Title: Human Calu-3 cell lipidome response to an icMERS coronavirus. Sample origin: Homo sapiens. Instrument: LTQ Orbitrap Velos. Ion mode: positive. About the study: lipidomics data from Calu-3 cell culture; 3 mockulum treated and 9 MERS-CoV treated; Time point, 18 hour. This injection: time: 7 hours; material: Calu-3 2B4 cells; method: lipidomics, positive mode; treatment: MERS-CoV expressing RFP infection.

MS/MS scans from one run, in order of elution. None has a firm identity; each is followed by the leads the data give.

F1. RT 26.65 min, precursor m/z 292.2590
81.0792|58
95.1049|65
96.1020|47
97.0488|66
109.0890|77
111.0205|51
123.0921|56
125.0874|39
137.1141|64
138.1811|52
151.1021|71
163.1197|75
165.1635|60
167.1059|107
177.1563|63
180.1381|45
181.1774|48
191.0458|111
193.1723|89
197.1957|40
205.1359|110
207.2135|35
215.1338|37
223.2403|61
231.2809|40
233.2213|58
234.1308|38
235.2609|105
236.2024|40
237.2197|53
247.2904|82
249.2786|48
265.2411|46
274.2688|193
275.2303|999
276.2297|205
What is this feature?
Best ion formula, uncertain: C17H35NNaO+. Another ion of the same compound would help confirm this.

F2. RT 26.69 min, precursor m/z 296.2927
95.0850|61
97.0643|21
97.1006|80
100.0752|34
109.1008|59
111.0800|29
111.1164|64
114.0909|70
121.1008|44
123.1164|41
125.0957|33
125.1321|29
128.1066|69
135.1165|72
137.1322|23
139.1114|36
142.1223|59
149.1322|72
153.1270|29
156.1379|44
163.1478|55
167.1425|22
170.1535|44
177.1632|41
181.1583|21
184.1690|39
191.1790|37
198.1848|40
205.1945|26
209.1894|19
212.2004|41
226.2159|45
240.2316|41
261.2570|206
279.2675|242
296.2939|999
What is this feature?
A weak lead: FA 19:1 amide, C19H37NO, [M+H]+.
Peak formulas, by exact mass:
95.0850 = C7H11+
97.0643 = C6H9O+
97.1006 = C7H13+
100.0752 = C5H10NO+
109.1008 = C8H13+
111.0800 = C7H11O+
111.1164 = C8H15+
114.0909 = C6H12NO+
121.1008 = C9H13+
123.1164 = C9H15+
125.0957 = C8H13O+
125.1321 = C9H17+
128.1066 = C7H14NO+
135.1165 = C10H15+
137.1322 = C10H17+
139.1114 = C9H15O+
142.1223 = C8H16NO+
149.1322 = C11H17+
153.1270 = C10H17O+
156.1379 = C9H18NO+
167.1425 = C11H19O+
170.1535 = C10H20NO+
181.1583 = C12H21O+
184.1690 = C11H22NO+
198.1848 = C12H24NO+ (loss of C7H14)
209.1894 = C14H25O+ (loss of C5H13N)
212.2004 = C13H26NO+ (loss of C6H12)
226.2159 = C14H28NO+ (loss of C5H10)
240.2316 = C15H30NO+ (loss of C4H8)
261.2570 = C19H33+ (loss of H2O + NH3)
279.2675 = C19H35O+ (loss of NH3)
296.2939 = C19H38NO+ (precursor)

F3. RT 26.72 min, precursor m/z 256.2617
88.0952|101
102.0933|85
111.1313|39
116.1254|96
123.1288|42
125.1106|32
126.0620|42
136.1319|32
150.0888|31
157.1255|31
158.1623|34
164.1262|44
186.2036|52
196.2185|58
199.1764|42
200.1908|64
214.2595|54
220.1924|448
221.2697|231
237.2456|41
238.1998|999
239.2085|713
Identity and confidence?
Best ion formula, uncertain: C16H34NO+. A better scan would help confirm this. Much of the strong signal is not assigned to this ion.

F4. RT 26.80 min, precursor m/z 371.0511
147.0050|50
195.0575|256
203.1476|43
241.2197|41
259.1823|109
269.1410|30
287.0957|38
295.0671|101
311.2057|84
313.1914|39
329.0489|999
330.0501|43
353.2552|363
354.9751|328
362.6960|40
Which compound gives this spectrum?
Reads as metal adduct ion. A better scan would help confirm this.

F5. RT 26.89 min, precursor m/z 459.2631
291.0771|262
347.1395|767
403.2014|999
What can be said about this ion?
Best ion formula, uncertain: C27H40O4P+.
Peak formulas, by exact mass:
291.0771 = C15H16O4P+
347.1395 = C19H24O4P+
403.2014 = C23H32O4P+ (loss of C4H8)

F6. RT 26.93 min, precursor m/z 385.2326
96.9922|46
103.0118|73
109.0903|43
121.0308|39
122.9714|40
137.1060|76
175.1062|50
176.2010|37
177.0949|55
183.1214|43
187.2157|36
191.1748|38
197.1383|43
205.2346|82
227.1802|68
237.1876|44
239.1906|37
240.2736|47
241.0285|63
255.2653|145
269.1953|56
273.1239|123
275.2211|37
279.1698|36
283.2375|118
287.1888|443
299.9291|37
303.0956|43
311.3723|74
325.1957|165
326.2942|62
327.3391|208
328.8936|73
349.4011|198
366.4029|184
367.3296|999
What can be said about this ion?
Best ion formula, uncertain: C22H34NaO4+. A better scan would help confirm this.

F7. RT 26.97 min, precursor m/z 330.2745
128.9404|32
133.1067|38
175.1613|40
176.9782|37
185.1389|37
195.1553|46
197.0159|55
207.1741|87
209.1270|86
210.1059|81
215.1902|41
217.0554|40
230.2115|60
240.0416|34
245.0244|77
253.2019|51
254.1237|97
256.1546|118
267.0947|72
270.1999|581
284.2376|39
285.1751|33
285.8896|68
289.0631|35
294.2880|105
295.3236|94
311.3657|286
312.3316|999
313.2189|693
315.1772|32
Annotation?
Composition C20H37NNaO+; not identified further. Another ion of the same compound would help confirm this.

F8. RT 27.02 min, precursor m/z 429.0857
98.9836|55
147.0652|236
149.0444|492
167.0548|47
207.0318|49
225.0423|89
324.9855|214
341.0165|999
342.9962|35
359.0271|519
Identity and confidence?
Reads as siloxane background ion.

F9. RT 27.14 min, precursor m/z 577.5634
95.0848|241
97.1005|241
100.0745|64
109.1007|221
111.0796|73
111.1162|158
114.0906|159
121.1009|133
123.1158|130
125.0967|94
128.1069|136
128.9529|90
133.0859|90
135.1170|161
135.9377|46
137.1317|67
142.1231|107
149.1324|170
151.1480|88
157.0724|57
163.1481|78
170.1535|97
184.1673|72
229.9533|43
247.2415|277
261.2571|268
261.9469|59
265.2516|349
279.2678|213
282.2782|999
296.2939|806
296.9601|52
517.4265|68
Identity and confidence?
Low-mass fragments fit 170.1535 C10H20NO+, 163.1481 C12H19+, 151.1480 C11H19+, 149.1324 C11H17+, 137.1317 C10H17+, 135.1170 C10H15+, 133.0859 C6H13O3+, 128.1069 C7H14NO+, 123.1158 C9H15+, 121.1009 C9H13+, 111.1162 C8H15+, 109.1007 C8H13+, 97.1005 C7H13+, 95.0848 C7H11+. Tentative formulas, best first: C37H73N2O2+, score 0.47.

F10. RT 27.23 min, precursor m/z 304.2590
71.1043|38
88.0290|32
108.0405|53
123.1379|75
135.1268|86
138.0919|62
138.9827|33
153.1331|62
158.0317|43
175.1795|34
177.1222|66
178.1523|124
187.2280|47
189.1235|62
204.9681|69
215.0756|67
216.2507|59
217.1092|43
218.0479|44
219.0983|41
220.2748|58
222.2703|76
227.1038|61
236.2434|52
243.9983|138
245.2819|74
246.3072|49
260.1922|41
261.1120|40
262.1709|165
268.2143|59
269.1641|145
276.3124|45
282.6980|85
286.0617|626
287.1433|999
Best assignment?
Best ion formula, uncertain: C18H35NNaO+. Another ion of the same compound would help confirm this.

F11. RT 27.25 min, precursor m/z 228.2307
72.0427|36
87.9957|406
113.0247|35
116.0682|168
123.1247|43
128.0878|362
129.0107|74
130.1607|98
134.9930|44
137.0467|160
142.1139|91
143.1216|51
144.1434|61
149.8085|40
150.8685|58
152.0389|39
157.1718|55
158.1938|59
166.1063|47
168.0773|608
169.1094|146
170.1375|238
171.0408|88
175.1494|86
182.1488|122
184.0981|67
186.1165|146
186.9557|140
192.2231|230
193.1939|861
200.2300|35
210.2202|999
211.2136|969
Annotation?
Best ion formula, uncertain: C14H30NO+. Much of the strong signal is not assigned to this ion.

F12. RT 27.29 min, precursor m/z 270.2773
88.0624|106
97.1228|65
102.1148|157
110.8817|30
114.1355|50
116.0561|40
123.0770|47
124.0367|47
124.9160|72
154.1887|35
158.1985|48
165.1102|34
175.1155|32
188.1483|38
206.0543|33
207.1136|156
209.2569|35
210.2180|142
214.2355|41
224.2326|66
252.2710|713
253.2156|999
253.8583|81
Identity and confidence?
Best ion formula, uncertain: C17H36NO+. Much of the strong signal is not assigned to this ion.

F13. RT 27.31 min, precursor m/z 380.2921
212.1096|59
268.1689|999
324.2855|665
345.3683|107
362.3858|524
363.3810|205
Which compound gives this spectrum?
Composition C26H38NO+; not identified further. A better scan would help confirm this.

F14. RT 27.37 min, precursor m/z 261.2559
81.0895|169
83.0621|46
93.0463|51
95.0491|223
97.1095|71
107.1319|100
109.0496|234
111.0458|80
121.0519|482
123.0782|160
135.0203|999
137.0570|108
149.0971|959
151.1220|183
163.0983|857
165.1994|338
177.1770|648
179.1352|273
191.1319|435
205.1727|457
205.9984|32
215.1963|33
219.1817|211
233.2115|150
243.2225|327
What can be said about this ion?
Composition C19H33+; not identified further. A better scan would help confirm this. Much of the strong signal is not assigned to this ion.

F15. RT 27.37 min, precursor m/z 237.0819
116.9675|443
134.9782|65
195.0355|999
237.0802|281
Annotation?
Reads as calcium adduct ion (CaC8H21O3S+).

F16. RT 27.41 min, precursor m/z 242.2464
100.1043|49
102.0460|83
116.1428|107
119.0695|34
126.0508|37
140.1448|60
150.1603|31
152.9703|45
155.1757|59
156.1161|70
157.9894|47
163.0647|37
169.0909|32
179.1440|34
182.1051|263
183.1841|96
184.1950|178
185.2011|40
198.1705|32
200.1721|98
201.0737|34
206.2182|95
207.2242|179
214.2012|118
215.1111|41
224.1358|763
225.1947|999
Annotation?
Composition C15H32NO+; not identified further. A better scan would help confirm this. Much of the strong signal is not assigned to this ion.
